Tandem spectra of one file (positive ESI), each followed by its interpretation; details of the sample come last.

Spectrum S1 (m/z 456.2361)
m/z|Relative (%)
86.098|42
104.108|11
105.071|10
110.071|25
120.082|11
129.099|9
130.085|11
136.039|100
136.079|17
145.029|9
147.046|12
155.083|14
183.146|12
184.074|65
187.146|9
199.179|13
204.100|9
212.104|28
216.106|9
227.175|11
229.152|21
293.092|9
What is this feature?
C19H39NO9P+; most likely C19H38NO9P as [M+H]+. No structure assigned. Class: Glycerophospholipids. This scan alone may not settle the call. Observed at 4.0 min.
Assigned peaks: 104.108 C5H14NO+ | 105.071 C8H9+ | 130.085 C6H12NO2+ | 136.039 C7H6NO2+ | 145.029 C9H5O2+ | 155.083 C5H16O3P+ | 184.074 C12H10NO+ | 187.146 C14H19+ | 204.100 C12H14NO2+ | 212.104 C7H19NO4P+

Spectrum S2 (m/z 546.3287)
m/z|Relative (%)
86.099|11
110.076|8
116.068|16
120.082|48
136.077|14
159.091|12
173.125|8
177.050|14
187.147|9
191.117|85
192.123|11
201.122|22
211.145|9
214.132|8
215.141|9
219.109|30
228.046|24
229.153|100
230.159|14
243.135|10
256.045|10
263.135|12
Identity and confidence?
Ion formula probably C28H44N5O6+. Observed at 4.0 min.
Assigned peaks: 136.077 C8H10NO+ | 159.091 C10H11N2+ | 177.050 C5H9N2O5+ | 187.147 C14H19+ | 191.117 C11H15N2O+ | 211.145 C11H19N2O2+ | 214.132 C13H16N3+ | 219.109 C7H15N4O4+ | 243.135 C14H17N3O+• | 256.045 C11H6N5O3+ | 263.135 C9H19N4O5+
Chance of each structure for C28H43N5O6 [M+H]+: CC(C)CC(NC(=O)C(NC(=O)C(C)NC(=O)C(N)Cc1ccccc1)C(C)C)C(=O)N1CCCC1C(=O)O (in silico): 0.07 | CC(C)OCC(=O)N1CCCNC(=O)C(Cc2ccccc2)NC(=O)CN(C)C(=O)C(C(C)C)NC(=O)C1C: 0.03 | something else: 0.90

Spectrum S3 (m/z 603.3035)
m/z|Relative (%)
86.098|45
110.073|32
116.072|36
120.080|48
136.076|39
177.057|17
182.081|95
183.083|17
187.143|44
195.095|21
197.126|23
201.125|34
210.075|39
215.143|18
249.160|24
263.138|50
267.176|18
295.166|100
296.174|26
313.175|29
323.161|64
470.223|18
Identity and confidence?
C30H43N4O9+; most likely C30H42N4O9 as [M+H]+. No structure assigned. Class: Carboxylic acids and derivatives. This scan alone may not settle the call. Observed at 4.1 min.
Assigned peaks: 136.076 C8H10NO+ | 177.057 C13H7N+• | 182.081 C9H12NO3+ | 187.143 C9H19N2O2+ | 201.125 C12H15N3+• | 210.075 C10H12NO4+ | 215.143 C15H19O+ | 249.160 C14H21N2O2+ | 263.138 C14H19N2O3+ | 295.166 C15H23N2O4+ | 296.174 C18H22N3O+ | 313.175 C15H25N2O5+

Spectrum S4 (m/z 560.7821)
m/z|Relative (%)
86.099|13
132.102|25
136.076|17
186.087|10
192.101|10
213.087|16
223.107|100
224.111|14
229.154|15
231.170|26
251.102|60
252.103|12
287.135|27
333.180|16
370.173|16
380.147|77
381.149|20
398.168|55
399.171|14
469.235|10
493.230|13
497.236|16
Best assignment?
Small ions: 136.076 C8H10NO+, 132.102 C6H14NO2+. Observed at 4.1 min.

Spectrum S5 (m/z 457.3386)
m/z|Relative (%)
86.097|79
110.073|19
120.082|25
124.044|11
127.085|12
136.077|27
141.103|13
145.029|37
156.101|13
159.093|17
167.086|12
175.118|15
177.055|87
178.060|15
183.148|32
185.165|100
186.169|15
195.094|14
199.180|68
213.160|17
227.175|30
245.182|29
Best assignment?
Small ions: 141.103 C7H13N2O+, 136.077 C8H10NO+, 86.097 C5H12N+. Observed at 4.1 min.

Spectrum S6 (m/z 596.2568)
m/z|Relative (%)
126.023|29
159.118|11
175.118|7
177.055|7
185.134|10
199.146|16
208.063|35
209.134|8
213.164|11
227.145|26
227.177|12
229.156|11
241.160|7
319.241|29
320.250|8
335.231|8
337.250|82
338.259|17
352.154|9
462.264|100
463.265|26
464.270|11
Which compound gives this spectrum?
Tentatively 3-Sulfocholyltaurine, CC(CCC(=O)NCCS(=O)(=O)O)C1CCC2C3C(O)CC4CC(OS(=O)(=O)O)CCC4(C)C3CC(O)C12C or a related isomer (C26H45NO10S2, [M+H]+). Class: Steroids and steroid derivatives. Observed at 4.1 min.
Assigned peaks: 177.055 C10H9O3+ | 185.134 C11H21S+ | 199.146 C15H19+ | 208.063 C7H14NO4S+ | 209.134 C13H21S+ | 213.164 C16H21+ | 227.145 C13H23OS+ | 227.177 C17H23+ | 319.241 C24H31+ | 337.250 C24H33O+ | 338.259 C24H34O+•
Chance of each structure for C26H45NO10S2 [M+H]+: 3-Sulfocholyltaurine, CC(CCC(=O)NCCS(=O)(=O)O)C1CCC2C3C(O)CC4CC(OS(=O)(=O)O)CCC4(C)C3CC(O)C12C: 0.40 | CC(CCC(=O)NCCS(=O)(=O)O)C1CCC2C3C(OS(=O)(=O)O)CC4CC(O)CCC4(C)C3CC(O)C12C: 0.13 | CC(CCC(=O)NCCS(=O)(=O)O)C1CCC2C3C(OS(=O)(=O)O)C(O)C4CC(O)CCC4(C)C3CCC12C: 0.06 | something else: 0.41

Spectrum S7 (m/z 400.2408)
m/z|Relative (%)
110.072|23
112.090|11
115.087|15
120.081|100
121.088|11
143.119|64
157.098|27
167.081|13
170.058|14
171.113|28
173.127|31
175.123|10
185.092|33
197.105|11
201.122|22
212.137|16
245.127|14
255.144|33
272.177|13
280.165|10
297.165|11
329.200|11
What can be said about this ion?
Small ions: 115.087 C5H11N2O+. Observed at 4.2 min.

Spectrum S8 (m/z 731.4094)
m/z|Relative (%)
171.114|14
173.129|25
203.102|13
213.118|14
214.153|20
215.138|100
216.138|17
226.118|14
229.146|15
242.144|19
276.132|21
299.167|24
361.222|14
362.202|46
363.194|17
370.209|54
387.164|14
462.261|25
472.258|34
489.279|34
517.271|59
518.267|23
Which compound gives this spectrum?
C35H55N8O9+; most likely C35H54N8O9 as [M+H]+. No structure assigned. This scan alone may not settle the call. Observed at 4.2 min.
Assigned peaks: 173.129 C8H17N2O2+ | 203.102 C8H15N2O4+ | 215.138 C10H19N2O3+ | 216.138 C14H18NO+ | 226.118 C10H16N3O3+ | 229.146 C15H19NO+• | 242.144 C6H20N5O5+ | 299.167 C8H23N6O6+ | 362.202 C14H28N5O6+ | 517.271 C20H37N8O8+

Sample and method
Sample origin: Mus musculus
Acquired on: maXis
Health: healthy
Treatment: gavage of Taurocholic acid
Extract: methanol-water (7:3)
Method: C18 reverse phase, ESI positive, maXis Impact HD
Material: caecum
Background: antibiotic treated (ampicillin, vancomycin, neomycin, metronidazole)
Dataset: Antibiotic Mice All Tissue
Repository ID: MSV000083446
